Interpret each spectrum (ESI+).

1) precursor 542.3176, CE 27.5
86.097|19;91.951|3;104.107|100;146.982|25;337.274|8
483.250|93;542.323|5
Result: Assigned ions: 483.250 C23H41NaO7P+, 146.982 C2H5NaO4P+, 104.107 C5H14NO+, 86.097 C5H12N+. C26H50NNaO7P+; most likely C26H50NO7P as [M+Na]+. No structure assigned. Likely class: Glycerophospholipids. Estimated probability 0.99. Elutes at 2.9 min.

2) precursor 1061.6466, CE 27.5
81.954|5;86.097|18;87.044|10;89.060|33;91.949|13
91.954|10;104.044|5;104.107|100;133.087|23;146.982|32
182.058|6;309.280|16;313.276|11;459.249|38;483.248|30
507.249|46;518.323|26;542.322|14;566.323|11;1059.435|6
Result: Likely the lipid LPC 18:2 (C26H50NO7P, [2M+Na]+). This ion alone may not settle the call. Estimated probability 0.71. Elutes at 2.9 min.

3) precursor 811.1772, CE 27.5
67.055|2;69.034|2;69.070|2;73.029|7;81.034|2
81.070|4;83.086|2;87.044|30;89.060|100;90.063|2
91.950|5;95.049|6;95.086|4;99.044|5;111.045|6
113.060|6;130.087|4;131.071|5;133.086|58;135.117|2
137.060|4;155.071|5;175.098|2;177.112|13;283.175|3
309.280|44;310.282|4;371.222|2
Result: Fragments with one fitting formula: 89.060 C4H9O2+, 87.044 C4H7O2+, 73.029 C3H5O2+. Often a marker: 89.060 (polyethylene glycol unit); isomers are possible. The spectrum may be mixed. Elutes at 2.9 min.

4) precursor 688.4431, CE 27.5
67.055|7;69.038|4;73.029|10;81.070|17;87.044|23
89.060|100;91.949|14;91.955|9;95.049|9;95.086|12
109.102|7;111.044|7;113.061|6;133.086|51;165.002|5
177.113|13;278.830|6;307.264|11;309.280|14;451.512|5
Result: Candidate ion formulas, none certain: C39H62NO9+ (score 0.24, explains 78%); C36H66NO9S+ (score 0.16, explains 85%). Fragments with one fitting formula: 113.061 C6H9O2+, 109.102 C8H13+, 95.086 C7H11+, 89.060 C4H9O2+, 87.044 C4H7O2+, 81.070 C6H9+, 73.029 C3H5O2+, 67.055 C5H7+. Often a marker: 89.060 (polyethylene glycol unit); isomers are possible. The spectrum may be mixed. Elutes at 2.9 min.

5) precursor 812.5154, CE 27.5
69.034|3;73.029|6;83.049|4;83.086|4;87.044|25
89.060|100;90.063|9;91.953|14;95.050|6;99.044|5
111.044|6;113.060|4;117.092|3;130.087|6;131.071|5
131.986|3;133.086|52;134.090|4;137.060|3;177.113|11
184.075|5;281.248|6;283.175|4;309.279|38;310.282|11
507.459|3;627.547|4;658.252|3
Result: Fragments with one fitting formula: 89.060 C4H9O2+, 87.044 C4H7O2+, 73.029 C3H5O2+. Often a marker: 89.060 (polyethylene glycol unit); isomers are possible. The spectrum may be mixed. Elutes at 2.9 min.

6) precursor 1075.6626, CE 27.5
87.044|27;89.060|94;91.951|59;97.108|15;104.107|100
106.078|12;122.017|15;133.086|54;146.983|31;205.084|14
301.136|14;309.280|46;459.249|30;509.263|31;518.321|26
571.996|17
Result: Fragments with one fitting formula: 104.107 C5H14NO+, 89.060 C4H9O2+, 87.044 C4H7O2+. Often a marker: 104.107 (choline), 89.060 (polyethylene glycol unit); isomers are possible. Elutes at 2.9 min.

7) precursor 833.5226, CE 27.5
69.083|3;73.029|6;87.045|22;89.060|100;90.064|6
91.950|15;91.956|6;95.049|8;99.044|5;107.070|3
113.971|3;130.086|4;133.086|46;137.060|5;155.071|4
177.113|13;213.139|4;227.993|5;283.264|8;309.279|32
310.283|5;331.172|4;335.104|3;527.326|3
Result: Fragments with one fitting formula: 89.060 C4H9O2+, 87.045 C4H7O2+, 73.029 C3H5O2+. Often a marker: 89.060 (polyethylene glycol unit); isomers are possible. The spectrum may be mixed. Elutes at 2.9 min.

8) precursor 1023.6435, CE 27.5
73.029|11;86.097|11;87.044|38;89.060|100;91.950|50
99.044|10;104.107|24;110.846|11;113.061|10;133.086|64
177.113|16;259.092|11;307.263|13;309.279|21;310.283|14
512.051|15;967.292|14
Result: Fragments with one fitting formula: 113.061 C6H9O2+, 104.107 C5H14NO+, 89.060 C4H9O2+, 87.044 C4H7O2+, 86.097 C5H12N+, 73.029 C3H5O2+. Often a marker: 104.107 (choline), 89.060 (polyethylene glycol unit); isomers are possible. Elutes at 2.9 min.

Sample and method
Mass spectrometer: Thermo Q Exactive Orbitrap
Run type: pooled QC
Sample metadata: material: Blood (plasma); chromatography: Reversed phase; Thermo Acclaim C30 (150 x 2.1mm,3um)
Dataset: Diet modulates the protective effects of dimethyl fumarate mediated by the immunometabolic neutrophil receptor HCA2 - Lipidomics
